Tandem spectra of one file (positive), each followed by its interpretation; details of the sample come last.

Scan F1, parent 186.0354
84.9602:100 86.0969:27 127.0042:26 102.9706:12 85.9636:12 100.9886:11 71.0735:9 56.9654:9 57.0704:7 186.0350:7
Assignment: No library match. No confident formula. Retention time: 3.1 min.

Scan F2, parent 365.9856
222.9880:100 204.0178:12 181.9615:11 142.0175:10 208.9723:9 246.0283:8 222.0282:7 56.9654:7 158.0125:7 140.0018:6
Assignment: Reads as calcium adduct ion (CaC17H10O5S+). (p = 0.57). Retention time: 3.1 min.

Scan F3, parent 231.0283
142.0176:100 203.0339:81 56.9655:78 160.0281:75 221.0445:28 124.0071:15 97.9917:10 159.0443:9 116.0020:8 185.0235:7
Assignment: Reads as calcium adduct ion (CaC6H11N2O5+). (p = 0.80). Retention time: 3.1 min.

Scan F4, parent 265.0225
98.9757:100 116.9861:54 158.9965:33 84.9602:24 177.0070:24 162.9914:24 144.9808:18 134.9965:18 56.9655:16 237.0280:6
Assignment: Reads as calcium adduct ion (CaC7H13O8+). (p = 0.92). Retention time: 3.1 min.

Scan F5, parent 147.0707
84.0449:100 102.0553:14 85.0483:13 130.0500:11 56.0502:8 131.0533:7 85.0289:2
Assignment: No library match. No confident formula. Small ions: 56.0502 C3H6N+. Retention time: 3.2 min.

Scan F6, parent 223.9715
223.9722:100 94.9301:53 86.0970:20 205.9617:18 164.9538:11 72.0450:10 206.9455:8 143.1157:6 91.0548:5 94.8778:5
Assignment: Reads as inorganic or metal-containing ion. (p = 0.80). Retention time: 3.2 min.

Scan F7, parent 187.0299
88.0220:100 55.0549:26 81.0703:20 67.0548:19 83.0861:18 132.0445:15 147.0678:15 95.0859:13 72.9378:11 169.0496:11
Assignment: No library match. No confident formula. Retention time: 3.2 min.

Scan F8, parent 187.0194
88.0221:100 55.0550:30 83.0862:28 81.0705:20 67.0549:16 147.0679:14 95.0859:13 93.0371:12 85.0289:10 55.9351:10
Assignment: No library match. No confident formula. Small ions: 85.0289 C4H5O2+, 67.0549 C5H7+, 55.0550 C4H7+. Retention time: 3.2 min.

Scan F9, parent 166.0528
74.0243:100[C2H4NO2+ loss of C3H8OS] 56.0501:38[C3H6N+] 120.0810:36 124.0870:22 75.0269:19 67.0549:17[C5H7+ loss of H5NO3S] 166.0536:16[precursor] 138.0550:15 149.0267:15[C5H9O3S+ loss of NH3] 102.0553:14[C4H8NO2+ loss of CH4OS]
Assignment: [M+H]+ of C5H11NO3S, probably Methionine sulfoxide, C[S+]([O-])CCC(N)C(=O)O. (p = 0.83). Retention time: 3.3 min.
Structure candidates for C5H11NO3S [M+H]+, most likely first: Methionine sulfoxide, C[S+]([O-])CCC(N)C(=O)O, p=83%; none of these, p=17%

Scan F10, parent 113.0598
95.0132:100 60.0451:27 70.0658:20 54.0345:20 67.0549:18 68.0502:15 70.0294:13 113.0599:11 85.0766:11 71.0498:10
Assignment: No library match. No confident formula. Losses from the precursor: CH2O2 to 67.0549. Small ions: 71.0498 C4H7O+, 70.0294 C3H4NO+, 68.0502 C4H6N+, 67.0549 C5H7+, 54.0345 C3H4N+. Retention time: 3.3 min.

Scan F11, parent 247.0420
98.9846:100 247.0424:23[precursor] 173.0210:17 229.0318:10[C7H10NaO7+ loss of H2O] 75.0447:2 57.0342:2 116.9950:2
Assignment: Ion C7H12NaO8+, likely [M+Na]+ of C7H12O8; structure open. This scan alone may not settle the call. (p = 0.89). Retention time: 3.3 min.
Structure candidates for C7H12O8 [M+Na]+, most likely first: 2,3-dihydroxy-3-(3,4,5-trihydroxyoxolan-2-yl)propanoic acid, O=C(O)C(O)C(O)C1OC(O)C(O)C1O, p=9%; 2,3,4,5,6-pentahydroxy-7-oxoheptanoic acid, O=CC(O)C(O)C(O)C(O)C(O)C(=O)O, p=7%; 2,3,4,5-tetrahydroxyheptanedioic acid, O=C(O)CC(O)C(O)C(O)C(O)C(=O)O, p=5%; none of these, p=79%

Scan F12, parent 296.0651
104.1073:100[C5H14NO+ choline] 86.0970:32[C5H12N+] 236.9923:28[C5H11KO6P+ loss of C3H9N] 216.2520:13 296.0657:11[precursor] 71.0736:11 60.0815:8[C3H10N+ protonated trimethylamine] 216.2595:7 129.8478:4 236.7543:4
Assignment: [M+K]+ of C8H20NO6P, probably Glycero-3-phosphocholine, C[N+](C)(C)CCOP(=O)([O-])OCC(O)CO. Likely class: Glycerophospholipids. This ion alone may not settle the call. (p = 0.83). Retention time: 3.3 min.

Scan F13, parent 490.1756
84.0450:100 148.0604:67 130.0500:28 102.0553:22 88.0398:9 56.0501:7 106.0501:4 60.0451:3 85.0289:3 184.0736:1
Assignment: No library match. Formula candidates: C17H32NO15+ 0.75; C21H34NO8P2+ 0.11; C30H24N3O4+ 0.09. Small ions: 130.0500 C5H8NO3+, 102.0553 C4H8NO2+, 88.0398 C3H6NO2+, 84.0450 C4H6NO+, 56.0501 C3H6N+. Commonly read as 84.0450 (glutamate or glutamine fragment), though other structures fit. Retention time: 3.4 min.

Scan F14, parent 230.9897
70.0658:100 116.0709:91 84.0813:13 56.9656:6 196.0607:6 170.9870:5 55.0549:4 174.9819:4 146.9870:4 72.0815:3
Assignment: Reads as inorganic or metal-containing ion. This scan alone may not settle the call. (p = 0.78). Retention time: 3.4 min.

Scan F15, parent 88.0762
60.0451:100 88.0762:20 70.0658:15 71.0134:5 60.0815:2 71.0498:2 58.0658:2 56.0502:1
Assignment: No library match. No confident formula. Losses from the precursor: H2O to 70.0658, C2H4 to 60.0451. Small ions: 70.0658 C4H8N+, 60.0451 C2H6NO+. Retention time: 3.4 min.

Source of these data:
Organism: Arabidopsis thaliana
MS platform: Q Exactive
Study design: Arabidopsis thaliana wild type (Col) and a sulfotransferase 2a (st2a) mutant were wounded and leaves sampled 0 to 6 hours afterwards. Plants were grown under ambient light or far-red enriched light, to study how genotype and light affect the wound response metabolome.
Extract: methanol-water (1:1)
Method: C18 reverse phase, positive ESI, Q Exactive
Time: 1 h after wounding
Setting: far-red enriched light
Material: leaves
Treatment: wounding
Genotype: sulfotransferase 2a mutant
Dataset: Athaliana WT mutant 0-6h positive mode
Accession: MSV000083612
